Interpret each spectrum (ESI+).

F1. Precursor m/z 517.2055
strong (>30%): 83.0488 [C5H7O+] 71.0487 [C4H7O+] 55.0536 [C4H7+]
medium (5-30%): 209.0790 187.0940 [C7H16NaO4+] 181.0832 [C8H14NaO3+] 133.0640 [C9H9O+] 43.0536 [C3H7+]
weak (<5%): 207.0645 205.0848 161.0956 159.1021 151.0769 137.0594 [C8H9O2+] 83.0935 71.0849 43.0170 41.0379
[M+Na]+ of C25H34O10; best candidate, uncertain: CC=C(C)C(=O)OC(c1cc(OC)c2c(c1)OCO2)C(C)OC(=O)C(C)(O)C(C)OC(=O)CCC. Retention time: 183 s.
Ranked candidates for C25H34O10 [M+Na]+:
CC=C(C)C(=O)OC(c1cc(OC)c2c(c1)OCO2)C(C)OC(=O)C(C)(O)C(C)OC(=O)CCC, p=57%
something else, p=43%

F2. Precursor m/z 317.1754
strong (>30%): 317.1741 [C19H25O4+ (precursor)]
medium (5-30%): 249.1113 [C14H17O4+ (C5H8 lost)]
weak (<5%): 273.1819 248.1053 [C14H16O4+•] 247.0959 [C14H15O4+ (C5H10 lost)] 235.0932 219.1369 [C14H19O2+ (C5H6O2 lost)] 215.0723 207.0637 [C11H11O4+] 201.0894 [C13H13O2+] 193.0867 189.0528 [C11H9O3+] 187.0737 [C12H11O2+] 175.0764 173.0586 [C11H9O2+] 161.0581 [C10H9O2+] 137.1326 [C10H17+] 135.1171 [C10H15+] 95.0836 73.0644 [C4H9O+] 69.0692 [C5H9+] 69.0330 [C4H5O+]
Ion C19H25O4+, likely [M+H]+ of C19H24O4; structure open. Retention time: 179 s.

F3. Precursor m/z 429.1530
strong (>30%): 329.1017 [C18H17O6+] 209.0798 [C11H13O4+] 83.0487 [C5H7O+]
medium (5-30%): 385.1621 [C20H26NaO6+ (CO2 lost)] 291.1227 [C16H19O5+] 289.1041 281.1521 261.1078 [C13H18NaO4+] 247.0951 [C14H15O4+] 243.1361 235.0576 219.0994 210.0819 207.1015 [C12H15O3+] 207.0635 190.2405 189.0908 [C12H13O2+] 171.0777 [C10H12NaO+] 165.0532 [C9H9O3+] 99.0426 [C5H7O2+] 43.0530 [C3H7+] 43.0170 [C2H3O+]
Ion C21H26NaO8+, likely [M+Na]+ of C21H26O8; structure open. Retention time: 175 s.

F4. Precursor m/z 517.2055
strong (>30%): 417.1519 181.0834 [C8H14NaO3+] 83.0490 [C5H7O+]
medium (5-30%): 517.2034 [C25H34NaO10+ (precursor)] 291.1220 [C16H19O5+] 159.1005 [C8H15O3+] 55.0537 [C4H7+]
weak (<5%): 227.0883 215.0676 182.0872 181.1514 71.0490
Ion C25H34NaO10+, likely [M+Na]+ of C25H34O10; structure open. Retention time: 182 s.
Ranked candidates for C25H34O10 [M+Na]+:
CC=C(C)C(=O)OC(c1cc(OC)c2c(c1)OCO2)C(C)OC(=O)C(C)(O)C(C)OC(=O)CCC, p=48%
CC=C(C)C(=O)OC(c1cc(OC)c2c(c1)OCO2)C(C)OC(=O)C(O)C(C)OC(=O)CC(C)C, p=9%
COc1cc(C(OC(=O)C=C(C)C)C(C)OC(=O)C(O)C(C)OC(=O)CC(C)C)cc2c1OCO2, p=3%
something else, p=40%

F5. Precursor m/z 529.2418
strong (>30%): 339.1566 249.0885 123.0412 [C5H8NaO2+]
medium (5-30%): 529.2399 [C27H38NaO9+ (precursor)] 427.1735 367.1515 [C20H24NaO5+] 279.1350 267.0991 239.1049 179.0830 157.1009 [C12H13+] 83.0101 [C2H4NaO2+]
weak (<5%): 340.1605 339.2472 124.0438 123.0987
Ion formula probably C27H38NaO9+. Retention time: 171 s.
Ranked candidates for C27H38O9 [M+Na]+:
CC=C(C)C(=O)OC1C=C(C)C2C3OC(=O)C(C)(O)C3C(OC(=O)C(C)CC)CC(C)(OC(C)=O)C12, p=21%
something else, p=79%

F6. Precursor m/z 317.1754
strong (>30%): 257.1518 [C17H21O2+ (C2H4O2 lost)] 249.1122 [C14H17O4+ (C5H8 lost)] 247.0953 [C14H15O4+ (C5H10 lost)] 69.0693 [C5H9+]
medium (5-30%): 317.1742 [C19H25O4+ (precursor)] 234.0887 [C13H14O4+•] 201.0907 [C13H13O2+] 188.0824 [C12H12O2+•] 187.0747 [C12H11O2+] 175.0763 175.0374 [C10H7O3+] 174.0661 [C11H10O2+•] 173.0951 [C12H13O+] 161.0928 149.0236 [C8H5O3+] 147.0423 145.0625 133.0657 123.1143 109.1001 [C8H13+] 67.0534 [C5H7+] 55.0532 [C4H7+]
Ion formula probably C19H25O4+. Retention time: 179 s.
Ranked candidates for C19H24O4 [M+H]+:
CCOC(=O)C12C=CC(=O)C(O)=C1CC=C(CCC=C(C)C)C2, p=14%
CCOC(=O)C12C=CC(=O)C(O)=C1CC(CCC=C(C)C)=CC2, p=10%
COC(=O)Cc1cc(O)cc2c1OC(C)(CCC=C(C)C)C=C2, p=9%
something else, p=67%

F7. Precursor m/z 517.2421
strong (>30%): 415.1716 [C23H27O7+] 355.1513 [C21H23O5+] 267.0996 [C17H15O3+]
medium (5-30%): 327.1560 [C20H23O4+] 194.0693 179.0823 111.0046
weak (<5%): 416.1794 328.1611 268.1012 267.1781 249.0874 195.0780 193.0636 111.0407
Ion formula probably C28H37O9+. A better scan would help confirm this. Retention time: 178 s.

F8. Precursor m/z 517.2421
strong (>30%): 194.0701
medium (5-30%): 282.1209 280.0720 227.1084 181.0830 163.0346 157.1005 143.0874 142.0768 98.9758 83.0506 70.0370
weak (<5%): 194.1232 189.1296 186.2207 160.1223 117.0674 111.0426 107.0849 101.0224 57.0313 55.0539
Ion formula probably C28H37O9+. A better scan would help confirm this. Much of the strong signal is not assigned to this ion. Retention time: 177 s.

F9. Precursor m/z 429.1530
strong (>30%): 429.1516 [C21H26NaO8+ (precursor)] 329.0976 [C16H18NaO6+]
medium (5-30%): 313.1043 307.1156 291.1236 [C16H19O5+] 263.0895 219.0996 83.0496 [C5H7O+]
weak (<5%): 356.1611 336.2521 330.1047 [C16H19NaO6+•] 313.7118 292.1259 289.1023 [C14H18NaO5+] 261.1127 [C15H17O4+] 247.0995 221.0787 209.0811 [C11H13O4+] 139.0352 [C5H8NaO3+] 118.0401 99.0427 [C5H7O2+] 43.0163
Ion C21H26NaO8+, likely [M+Na]+ of C21H26O8; structure open. Retention time: 175 s.

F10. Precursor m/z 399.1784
strong (>30%): 262.0447
medium (5-30%): 399.1763 [C21H28NaO6+ (precursor)] 203.0306 [C9H8NaO4+]
weak (<5%): 263.0507 262.1243 234.0520
Ion formula probably C21H28NaO6+. Retention time: 169 s.

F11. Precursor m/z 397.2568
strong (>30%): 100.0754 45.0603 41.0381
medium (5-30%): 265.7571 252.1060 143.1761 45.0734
Ion formula probably C22H37O6+. A better scan would help confirm this. Much of the strong signal is not assigned to this ion. Retention time: 172 s.

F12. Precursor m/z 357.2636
strong (>30%): 95.0849 [C7H11+] 93.0688 [C7H9+] 79.0533 [C6H7+] 69.0690 [C5H9+] 67.0538 [C5H7+] 57.0320 55.0530 [C4H7+] 43.0535 [C3H7+]
medium (5-30%): 123.0792 [C8H11O+] 109.1011 [C8H13+] 107.0847 [C8H11+] 105.0692 [C8H9+] 98.9744 97.1013 [C7H13+] 97.0640 [C6H9O+] 91.0538 [C7H7+] 90.9759 83.0836 81.0683 57.0695 [C4H9+] 43.0170 [C2H3O+] 41.0375 [C3H5+]
Ion formula probably C20H37O5+. Retention time: 170 s.

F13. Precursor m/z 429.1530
strong (>30%): 429.1519 [C21H26NaO8+ (precursor)] 329.0994 291.1229 [C16H19O5+] 83.0488 [C5H7O+]
medium (5-30%): 313.1061 [C18H17O5+] 261.1123 [C15H17O4+] 209.0789
weak (<5%): 307.1178 [C16H19O6+] 292.1258 289.1082 [C16H17O5+] 263.0898 250.0831 247.0968 [C14H15O4+] 235.0591 [C12H11O5+] 233.1166 [C14H17O3+] 233.0804 [C13H13O4+] 221.0761 [C10H14NaO4+] 219.1011 [C13H15O3+] 191.0692 [C11H11O3+] 145.0644 139.0381 [C7H7O3+] 99.0431 [C5H7O2+]
Ion C21H26NaO8+, likely [M+Na]+ of C21H26O8; structure open. Retention time: 171 s.

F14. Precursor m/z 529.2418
strong (>30%): 249.0881 [C15H14NaO2+] 123.0412 [C5H8NaO2+]
medium (5-30%): 367.1517 [C20H24NaO5+] 339.1568 267.0991 179.0826 157.1006 [C12H13+] 83.0098 [C2H4NaO2+]
weak (<5%): 279.1324 250.0914 239.1026 123.0976 111.0038
Ion formula probably C27H38NaO9+. Retention time: 171 s.
Ranked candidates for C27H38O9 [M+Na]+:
CC=C(C)C(=O)OC1C=C(C)C2C3OC(=O)C(C)(O)C3C(OC(=O)C(C)CC)CC(C)(OC(C)=O)C12, p=21%
something else, p=79%

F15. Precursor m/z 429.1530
strong (>30%): 207.0633 133.0649 [C9H9O+] 83.0490 [C5H7O+] 55.0536 [C4H7+] 43.0174 [C2H3O+]
medium (5-30%): 217.0873 203.1060 [C13H15O2+] 191.0701 [C11H11O3+] 189.0905 [C12H13O2+] 179.0700 [C10H11O3+] 177.0546 [C10H9O3+] 165.0542 [C9H9O3+] 161.0590 [C10H9O2+] 151.0759 [C9H11O2+] 149.0581 [C9H9O2+] 147.0425 [C9H7O2+] 137.0589 [C8H9O2+] 121.0643 [C8H9O+] 115.0532 [C9H7+] 113.0594 [C6H9O2+] 109.0647 [C7H9O+] 43.0532 [C3H7+]
Ion C21H26NaO8+, likely [M+Na]+ of C21H26O8; structure open. A better scan would help confirm this. Retention time: 174 s.

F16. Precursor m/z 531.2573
strong (>30%): 157.1005 [C12H13+] 142.0778 [C11H10+•]
medium (5-30%): 249.0880 [C15H14NaO2+] 129.0692 [C10H9+] 125.0567 [C5H10NaO2+]
weak (<5%): 322.1020 217.1208 [C14H17O2+] 171.1147 157.1487 142.1122 133.1003 [C10H13+] 112.0468
Ion C27H40NaO9+, likely [M+Na]+ of C27H40O9; structure open. This ion alone may not settle the call. Retention time: 180 s.

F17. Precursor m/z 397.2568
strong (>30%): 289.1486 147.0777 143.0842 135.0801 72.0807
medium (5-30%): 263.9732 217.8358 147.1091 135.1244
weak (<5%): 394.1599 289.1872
Ion formula probably C22H37O6+. A better scan would help confirm this. Much of the strong signal is not assigned to this ion. Retention time: 177 s.

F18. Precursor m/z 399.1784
strong (>30%): 399.1779 [C21H28NaO6+ (precursor)] 262.0445
weak (<5%): 381.2809 275.2019 263.0531 262.1244 234.0506 230.0154 219.0250 203.0299 [C9H8NaO4+] 143.0848
Ion formula probably C21H28NaO6+. Retention time: 169 s.

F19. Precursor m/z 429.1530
strong (>30%): 137.0591 [C8H9O2+] 83.0483 [C5H7O+] 55.0537 [C4H7+]
medium (5-30%): 233.0789 217.0816 [C11H14NaO3+] 207.0600 203.0718 189.0909 [C12H13O2+] 179.0701 [C10H11O3+] 161.0953 [C11H13O+] 161.0595 [C10H9O2+] 149.0578 [C7H10NaO2+] 133.0622 [C7H10NaO+] 128.0617 115.0554 113.0574 [C4H10NaO2+] 107.0462 [C5H8NaO+] 93.0682 91.0526 81.0677 57.0330 [C3H5O+] 43.0169 [C2H3O+]
Ion C21H26NaO8+, likely [M+Na]+ of C21H26O8; structure open. A better scan would help confirm this. Retention time: 175 s.

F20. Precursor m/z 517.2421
strong (>30%): 157.1012 [C12H13+] 142.0777 [C11H10+•]
medium (5-30%): 187.0992 175.1112 [C12H15O+] 171.1156 [C13H15+] 155.0852 [C12H11+] 145.1005 [C11H13+] 129.0686 [C10H9+] 111.0412 [C4H8NaO2+] 83.0486 [C5H7O+] 83.0094 [C2H4NaO2+] 71.0492 [C4H7O+] 43.0544 [C3H7+]
weak (<5%): 363.0462 277.1102 249.0876 [C15H14NaO2+] 203.0700 181.1004 171.0798 [C12H11O+] 133.1020 84.0130 55.0539
Ion C26H38NaO9+, likely [M+Na]+ of C26H38O9; structure open. Likely class: Prenol lipids. This ion alone may not settle the call. Retention time: 169 s.

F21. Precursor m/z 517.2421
strong (>30%): 355.1506 [C21H23O5+] 267.0992 [C17H15O3+] 194.0695
medium (5-30%): 249.0875 195.0778 193.0626 111.0417
weak (<5%): 415.1725 311.1610 282.1233 268.1019 267.1781 241.1439 239.1015 186.2218 183.1165 [C14H15+] 181.0804 171.1148 157.0988 115.0529 83.0485 [C5H7O+] 83.0091
Ion formula probably C28H37O9+. A better scan would help confirm this. Retention time: 178 s.

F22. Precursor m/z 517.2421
strong (>30%): 249.0888 [C17H13O2+] 179.0830 157.1014 [C12H13+] 111.0411
medium (5-30%): 417.1517 [C22H25O8+] 355.1521 [C21H23O5+] 327.1570 [C20H23O4+] 250.0910 141.0688 [C11H9+] 111.0055 83.0483 [C5H7O+] 83.0095
weak (<5%): 415.1750 373.1227 267.0981 249.1467 239.1051 186.2242 157.1635 142.0762
Ion formula probably C28H37O9+. A better scan would help confirm this. Retention time: 169 s.

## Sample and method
Species: Thapsia garganica
Preparation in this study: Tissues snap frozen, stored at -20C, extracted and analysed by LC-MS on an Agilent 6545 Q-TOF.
Study: Thapsia Chemical Defense
Repository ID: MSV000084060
